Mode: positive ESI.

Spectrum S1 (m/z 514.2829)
496.2730 (50, C26H42NO6S+ (H2O lost)), 478.2595 (25, C26H40NO5S+ (2 H2O lost)), 353.2481 (20), 343.2637 (17), 335.2354 (29, C24H31O+), 325.2498 (20, C23H33O+), 307.2409 (28, C23H31+), 299.2367 (18, C21H31O+), 199.1465 (18, C15H19+), 126.0214 (100, C2H8NO3S+)
ID: C26H44NO7S+; most likely C26H43NO7S as [M+H]+. No structure assigned. Likely class: Steroids and steroid derivatives. This scan alone may not settle the call. (p = 0.76). Retention 4.1 min.
Chance of each structure for C26H43NO7S [M+H]+: 13% CC(CC(O)C(=O)NCCS(=O)(=O)O)C1CCC2C3C(=O)CC4CC(O)CCC4(C)C3CCC12C (in silico); 87% not listed

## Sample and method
Source given for the study: animalia
MS platform: maXis
Preparation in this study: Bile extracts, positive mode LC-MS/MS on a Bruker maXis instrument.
Method: positive mode LC-MS/MS, maXis
Material: bile
Data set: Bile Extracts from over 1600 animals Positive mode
Keywords: Bile Acids, Animals, Bile Salts
